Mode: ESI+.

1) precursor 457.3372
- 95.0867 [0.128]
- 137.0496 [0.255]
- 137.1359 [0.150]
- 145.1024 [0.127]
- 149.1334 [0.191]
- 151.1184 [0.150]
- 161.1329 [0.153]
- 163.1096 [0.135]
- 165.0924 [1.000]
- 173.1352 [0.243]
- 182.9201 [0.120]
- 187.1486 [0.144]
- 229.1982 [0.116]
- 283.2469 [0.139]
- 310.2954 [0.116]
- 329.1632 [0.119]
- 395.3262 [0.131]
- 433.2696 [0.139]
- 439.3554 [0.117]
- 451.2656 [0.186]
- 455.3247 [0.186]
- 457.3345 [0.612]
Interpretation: Small ions: 161.1329 C12H17+, 149.1334 C11H17+. No confident formula. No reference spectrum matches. It comes off at 10.1 min.

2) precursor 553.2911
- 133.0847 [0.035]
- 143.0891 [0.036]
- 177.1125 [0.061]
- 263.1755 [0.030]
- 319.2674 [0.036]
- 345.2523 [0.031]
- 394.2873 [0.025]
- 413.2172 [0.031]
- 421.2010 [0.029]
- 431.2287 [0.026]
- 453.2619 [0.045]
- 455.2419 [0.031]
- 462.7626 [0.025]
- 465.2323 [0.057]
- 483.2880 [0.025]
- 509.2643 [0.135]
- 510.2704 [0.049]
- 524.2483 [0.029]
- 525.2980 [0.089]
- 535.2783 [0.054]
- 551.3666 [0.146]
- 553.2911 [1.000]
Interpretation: Precursor loses H2O to 535.2783, CO to 525.2980. No confident formula. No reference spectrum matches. It comes off at 10.2 min.

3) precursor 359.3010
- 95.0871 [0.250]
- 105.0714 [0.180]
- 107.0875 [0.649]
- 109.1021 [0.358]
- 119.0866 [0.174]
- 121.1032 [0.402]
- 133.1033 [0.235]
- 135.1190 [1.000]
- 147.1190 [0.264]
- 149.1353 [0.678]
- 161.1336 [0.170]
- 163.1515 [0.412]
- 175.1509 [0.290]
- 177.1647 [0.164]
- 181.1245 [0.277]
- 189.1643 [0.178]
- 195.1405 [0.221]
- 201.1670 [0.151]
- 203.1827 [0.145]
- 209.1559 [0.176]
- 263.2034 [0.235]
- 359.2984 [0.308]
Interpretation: Small ions: 109.1021 C8H13+. No confident formula. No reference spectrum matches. It comes off at 10.3 min.

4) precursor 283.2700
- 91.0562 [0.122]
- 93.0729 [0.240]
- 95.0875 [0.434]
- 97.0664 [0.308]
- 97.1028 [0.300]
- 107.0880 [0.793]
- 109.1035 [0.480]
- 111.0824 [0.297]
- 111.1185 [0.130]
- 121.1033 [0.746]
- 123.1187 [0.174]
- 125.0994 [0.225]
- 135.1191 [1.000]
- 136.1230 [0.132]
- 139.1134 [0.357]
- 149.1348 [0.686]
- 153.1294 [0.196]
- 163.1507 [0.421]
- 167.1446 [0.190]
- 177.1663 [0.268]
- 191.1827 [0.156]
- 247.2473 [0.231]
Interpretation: Precursor loses 2 H2O to 247.2473. No confident formula. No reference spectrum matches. It comes off at 10.3 min.

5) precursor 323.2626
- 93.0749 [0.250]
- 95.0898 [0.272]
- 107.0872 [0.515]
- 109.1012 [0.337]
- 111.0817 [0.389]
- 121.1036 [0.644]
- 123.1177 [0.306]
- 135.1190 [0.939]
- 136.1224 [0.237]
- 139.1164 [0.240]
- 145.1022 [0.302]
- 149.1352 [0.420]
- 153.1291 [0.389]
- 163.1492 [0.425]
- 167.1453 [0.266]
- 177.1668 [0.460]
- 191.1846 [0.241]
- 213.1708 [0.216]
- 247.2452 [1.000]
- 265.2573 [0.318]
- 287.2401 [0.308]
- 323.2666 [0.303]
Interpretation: Precursor loses 2 H2O to 287.2401. Small ions: 123.1177 C9H15+, 109.1012 C8H13+. No confident formula. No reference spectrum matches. It comes off at 10.3 min.

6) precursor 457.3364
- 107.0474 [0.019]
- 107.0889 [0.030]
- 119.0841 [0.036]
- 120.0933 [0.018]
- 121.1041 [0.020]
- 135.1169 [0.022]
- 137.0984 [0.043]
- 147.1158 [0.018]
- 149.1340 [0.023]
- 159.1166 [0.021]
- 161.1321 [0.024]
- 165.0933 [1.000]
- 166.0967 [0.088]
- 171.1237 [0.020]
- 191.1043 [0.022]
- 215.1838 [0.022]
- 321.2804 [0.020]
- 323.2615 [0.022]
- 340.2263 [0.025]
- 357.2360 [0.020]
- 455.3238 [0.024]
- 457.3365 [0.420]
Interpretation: Tentative composition C23H45N4O5+. The call may need more than this one scan. Some main peaks are unassigned, so the spectrum may be mixed. It comes off at 10.4 min.

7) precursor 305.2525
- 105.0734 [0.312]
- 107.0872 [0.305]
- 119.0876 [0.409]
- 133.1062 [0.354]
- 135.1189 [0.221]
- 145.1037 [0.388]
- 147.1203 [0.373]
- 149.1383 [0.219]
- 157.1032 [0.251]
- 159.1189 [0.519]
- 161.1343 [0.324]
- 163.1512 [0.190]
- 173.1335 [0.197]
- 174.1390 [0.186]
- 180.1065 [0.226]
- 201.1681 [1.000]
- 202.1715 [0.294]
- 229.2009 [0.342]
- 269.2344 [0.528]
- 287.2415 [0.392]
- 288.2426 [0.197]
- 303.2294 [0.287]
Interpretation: Precursor loses H2O to 287.2415. Small ions: 149.1383 C5H17N4O+. No confident formula. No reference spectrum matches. It comes off at 10.5 min.

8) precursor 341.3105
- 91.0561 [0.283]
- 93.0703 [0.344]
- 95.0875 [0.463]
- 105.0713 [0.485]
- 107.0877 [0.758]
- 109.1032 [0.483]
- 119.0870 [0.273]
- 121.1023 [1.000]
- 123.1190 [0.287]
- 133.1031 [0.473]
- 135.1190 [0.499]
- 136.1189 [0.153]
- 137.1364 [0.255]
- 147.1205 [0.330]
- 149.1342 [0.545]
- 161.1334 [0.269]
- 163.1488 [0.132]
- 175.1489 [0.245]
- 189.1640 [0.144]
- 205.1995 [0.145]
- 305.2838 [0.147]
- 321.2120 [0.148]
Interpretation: Small ions: 93.0703 C7H9+. No confident formula. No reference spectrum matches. It comes off at 10.6 min.

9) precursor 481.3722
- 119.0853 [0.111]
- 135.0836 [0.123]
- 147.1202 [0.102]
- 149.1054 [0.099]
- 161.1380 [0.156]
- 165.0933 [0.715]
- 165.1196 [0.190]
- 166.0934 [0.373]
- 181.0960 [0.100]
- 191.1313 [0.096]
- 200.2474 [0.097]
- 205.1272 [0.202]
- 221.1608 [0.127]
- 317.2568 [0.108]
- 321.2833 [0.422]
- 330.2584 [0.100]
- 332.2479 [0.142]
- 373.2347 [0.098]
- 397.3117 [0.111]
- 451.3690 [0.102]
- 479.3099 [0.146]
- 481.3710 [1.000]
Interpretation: Small ions: 161.1380 C6H17N4O+, 119.0853 C9H11+. No confident formula. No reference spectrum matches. It comes off at 10.6 min.

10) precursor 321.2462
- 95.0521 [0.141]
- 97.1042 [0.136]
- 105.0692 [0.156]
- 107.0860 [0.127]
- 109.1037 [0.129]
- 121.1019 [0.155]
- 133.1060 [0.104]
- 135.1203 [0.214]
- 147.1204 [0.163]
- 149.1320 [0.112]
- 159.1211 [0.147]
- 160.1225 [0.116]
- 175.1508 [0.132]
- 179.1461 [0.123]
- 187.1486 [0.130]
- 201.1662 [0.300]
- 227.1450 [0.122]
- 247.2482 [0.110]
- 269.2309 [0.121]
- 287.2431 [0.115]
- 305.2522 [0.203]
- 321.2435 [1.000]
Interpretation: Small ions: 121.1019 C9H13+, 107.0860 C8H11+. No confident formula. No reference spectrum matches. It comes off at 10.7 min.

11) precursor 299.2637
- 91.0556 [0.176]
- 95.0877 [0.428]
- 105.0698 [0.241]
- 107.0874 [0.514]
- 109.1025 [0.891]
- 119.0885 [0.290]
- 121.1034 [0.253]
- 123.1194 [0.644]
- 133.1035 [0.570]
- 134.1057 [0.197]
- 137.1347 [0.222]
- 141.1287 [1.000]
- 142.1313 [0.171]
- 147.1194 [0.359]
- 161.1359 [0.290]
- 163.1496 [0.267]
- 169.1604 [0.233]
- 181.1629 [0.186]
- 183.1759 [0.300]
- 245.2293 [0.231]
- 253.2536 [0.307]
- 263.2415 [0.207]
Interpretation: Precursor loses 2 H2O to 263.2415. No confident formula. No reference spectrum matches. It comes off at 10.7 min.

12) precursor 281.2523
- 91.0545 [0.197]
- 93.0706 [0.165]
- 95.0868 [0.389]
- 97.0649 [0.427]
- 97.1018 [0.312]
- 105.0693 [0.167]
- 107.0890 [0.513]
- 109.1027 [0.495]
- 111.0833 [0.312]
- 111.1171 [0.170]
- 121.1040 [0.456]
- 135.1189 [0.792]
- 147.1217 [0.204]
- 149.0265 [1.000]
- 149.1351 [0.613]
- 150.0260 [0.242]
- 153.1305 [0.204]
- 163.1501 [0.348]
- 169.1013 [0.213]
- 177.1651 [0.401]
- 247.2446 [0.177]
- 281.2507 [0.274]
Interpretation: No confident formula. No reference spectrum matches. It comes off at 10.7 min.

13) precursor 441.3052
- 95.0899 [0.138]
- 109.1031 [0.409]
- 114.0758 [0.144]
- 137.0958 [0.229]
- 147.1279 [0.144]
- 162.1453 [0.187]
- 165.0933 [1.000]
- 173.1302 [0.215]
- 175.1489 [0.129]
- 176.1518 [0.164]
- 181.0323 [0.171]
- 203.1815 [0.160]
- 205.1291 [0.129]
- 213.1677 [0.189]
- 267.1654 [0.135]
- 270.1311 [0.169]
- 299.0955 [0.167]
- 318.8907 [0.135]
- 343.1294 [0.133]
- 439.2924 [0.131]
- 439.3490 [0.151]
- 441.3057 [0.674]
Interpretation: No confident formula. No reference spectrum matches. It comes off at 10.8 min.

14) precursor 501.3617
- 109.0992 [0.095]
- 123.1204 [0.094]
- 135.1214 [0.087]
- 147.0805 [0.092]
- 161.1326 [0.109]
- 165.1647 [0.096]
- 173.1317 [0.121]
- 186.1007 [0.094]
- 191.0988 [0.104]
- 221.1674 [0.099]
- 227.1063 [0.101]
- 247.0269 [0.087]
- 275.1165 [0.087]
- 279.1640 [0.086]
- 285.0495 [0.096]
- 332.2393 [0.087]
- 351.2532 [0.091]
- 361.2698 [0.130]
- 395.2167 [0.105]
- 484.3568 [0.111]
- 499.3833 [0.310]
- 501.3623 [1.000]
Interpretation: Small ions: 165.1647 C12H21+, 161.1326 C12H17+. No confident formula. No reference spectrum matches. It comes off at 10.8 min.

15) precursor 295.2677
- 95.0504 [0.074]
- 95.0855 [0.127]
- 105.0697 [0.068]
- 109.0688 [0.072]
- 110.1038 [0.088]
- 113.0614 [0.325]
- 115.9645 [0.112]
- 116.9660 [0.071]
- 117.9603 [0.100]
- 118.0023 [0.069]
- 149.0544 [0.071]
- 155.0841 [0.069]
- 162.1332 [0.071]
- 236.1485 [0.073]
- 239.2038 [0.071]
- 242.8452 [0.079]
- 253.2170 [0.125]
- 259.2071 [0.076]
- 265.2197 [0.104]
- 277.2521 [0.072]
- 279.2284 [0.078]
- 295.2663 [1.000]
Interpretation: Precursor loses C4H8 to 239.2038. Small ions: 95.0855 C7H11+. No confident formula. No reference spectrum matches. It comes off at 11.0 min.

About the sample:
The study covers: Homo sapiens, Rattus norvegicus
Acquired on: maXis
Preparation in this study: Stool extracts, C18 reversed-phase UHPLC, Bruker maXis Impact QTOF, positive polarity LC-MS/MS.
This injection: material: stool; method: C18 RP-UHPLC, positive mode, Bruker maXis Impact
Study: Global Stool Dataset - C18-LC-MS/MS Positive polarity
